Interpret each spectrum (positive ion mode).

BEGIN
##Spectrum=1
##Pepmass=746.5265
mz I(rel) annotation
746.5270 45 C36H76NO14+ (precursor)
744.9966 4
744.4967 4
729.5005 5 C36H73O14+
228.2043 13
227.2010 100 C14H27O2+
177.1120 3
133.0861 8
89.0595 7 C4H9O2+
END
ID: [M+NH4]+ of C36H72O14; probably CCCCCCCCCCCC(=O)OCCOCCOCCOCCOCCOCCOCCOCCOCCOCCOCCOCCO or a near isomer. Class: Fatty Acyls. (p = 0.72). RT = 373 s.
Possible structures for C36H72O14 [M+NH4]+ (probability): CCCCCCCCCCCC(=O)OCCOCCOCCOCCOCCOCCOCCOCCOCCOCCOCCOCCO 0.72; none of these 0.28

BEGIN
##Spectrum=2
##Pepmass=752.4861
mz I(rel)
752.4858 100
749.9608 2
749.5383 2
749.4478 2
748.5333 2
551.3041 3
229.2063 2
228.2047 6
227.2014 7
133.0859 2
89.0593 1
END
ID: Low-mass fragments fit 89.0593 C4H9O2+. Formula: undetermined. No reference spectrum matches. RT = 374 s

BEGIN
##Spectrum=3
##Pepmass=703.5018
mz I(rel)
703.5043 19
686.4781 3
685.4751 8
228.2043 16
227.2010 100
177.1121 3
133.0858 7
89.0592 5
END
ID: Tentative composition C34H72NO13+. The selected precursor is its M+1 isotope peak. (p = 0.72). RT = 376 s

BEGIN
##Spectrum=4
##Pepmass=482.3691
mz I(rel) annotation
482.3693 7 C24H52NO8+ (precursor)
466.3465 3
465.3431 11 C24H49O8+
228.2042 16
227.2007 100 C14H27O2+
133.0858 2
89.0593 2
END
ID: [M+NH4]+ of C24H48O8; probably CCCCCCCCCCCC(=O)OCCOCCOCCOCCOCCOCCO or a near isomer. Class: Fatty Acyls. (p = 0.77). RT = 377 s.
Possible structures for C24H48O8 [M+NH4]+ (probability): CCCCCCCCCCCC(=O)OCCOCCOCCOCCOCCOCCO 0.77; none of these 0.23

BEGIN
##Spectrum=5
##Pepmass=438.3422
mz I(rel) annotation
438.3442 3 C22H48NO7+ (precursor)
422.3197 2
421.3170 12 C22H45O7+
228.2037 11
227.2006 100 C14H27O2+
133.0861 2
END
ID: [M+NH4]+ of C22H44O7; probably CCCCCCCCCCCC(=O)OCCOCCOCCOCCOCCO or a near isomer. Class: Fatty Acyls. (p = 0.75). RT = 380 s.
Possible structures for C22H44O7 [M+NH4]+ (probability): CCCCCCCCCCCC(=O)OCCOCCOCCOCCOCCO 0.75; none of these 0.25

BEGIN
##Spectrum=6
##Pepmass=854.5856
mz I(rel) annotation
854.5849 100 C43H84NO15+ (precursor)
852.5625 6
851.5760 5
851.4724 3
839.5687 4
837.5478 6
335.2628 4
291.2324 15 C19H31O2+
247.2072 20
227.1981 4
177.1107 10
165.0932 5
147.0845 4
133.0866 24
131.0719 4
89.0599 20 C4H9O2+
87.0434 9 C4H7O2+
85.1010 4 C6H13+
END
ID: Tentatively CCCCCCCCCc1ccc(OCCOCCOCCOCCOCCOCCOCCOCCOCCOCCOCCOCCOCCOCCO)cc1 or a related isomer (C43H80O15, [M+NH4]+). (p = 0.50). RT = 381 s.
Possible structures for C43H80O15 [M+NH4]+ (probability): CCCCCCCCCc1ccc(OCCOCCOCCOCCOCCOCCOCCOCCOCCOCCOCCOCCOCCOCCO)cc1 0.41; CCCCCCC(C)(C)c1ccc(OCCOCCOCCOCCOCCOCCOCCOCCOCCOCCOCCOCCOCCOCCO)cc1 0.19; none of these 0.40

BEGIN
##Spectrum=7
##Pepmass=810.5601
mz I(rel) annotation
810.5556 100 C41H80NO14+ (precursor)
808.5441 6
808.5189 4
807.5327 7
807.4165 4
793.5345 6
467.2621 4
292.2355 6
291.2322 20 C19H31O2+
248.2106 4
247.2050 18 C17H27O+
221.1418 4 C13H19NO2+•
177.1121 11
149.0949 4 C10H13O+
133.0854 26
121.0647 8 C8H9O+
89.0591 17 C4H9O2+
87.0451 8
END
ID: [M+NH4]+ of C41H76O14; best candidate, uncertain: CCCCCCCCCc1ccc(OCCOCCOCCOCCOCCOCCOCCOCCOCCOCCOCCOCCOCCO)cc1. This scan alone may not settle the call. (p = 0.62). RT = 381 s.
Possible structures for C41H76O14 [M+NH4]+ (probability): CCCCCCCCCc1ccc(OCCOCCOCCOCCOCCOCCOCCOCCOCCOCCOCCOCCOCCO)cc1 0.62; none of these 0.38

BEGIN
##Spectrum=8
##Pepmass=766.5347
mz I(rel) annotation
766.5334 100 C39H76NO13+ (precursor)
764.5260 8
763.5107 10
763.4551 5
750.5081 4
749.5050 9 C39H73O13+
292.2368 7
291.2310 19 C19H31O2+
248.2106 6
247.2069 15
177.1130 8
165.0909 7 C10H13O2+
163.1109 3 C11H15O+
147.0804 3 C10H11O+
133.0858 26
121.0673 3
89.0596 22 C4H9O2+
87.0441 5 C4H7O2+
END
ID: Tentative composition C39H76NO13+. (p = 0.59). RT = 382 s.
Possible structures for C39H72O13 [M+NH4]+ (probability): CCCCCCCCCc1ccc(OCCOCCOCCOCCOCCOCCOCCOCCOCCOCCOCCOCCO)cc1 0.48; none of these 0.52

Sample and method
Sample origin: Homo sapiens
Instrument: maXis
Study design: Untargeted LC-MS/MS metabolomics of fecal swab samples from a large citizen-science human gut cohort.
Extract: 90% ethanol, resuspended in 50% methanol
Clinical group: healthy
Material: feces
Dataset: AmericanGut3K dataset
Accession: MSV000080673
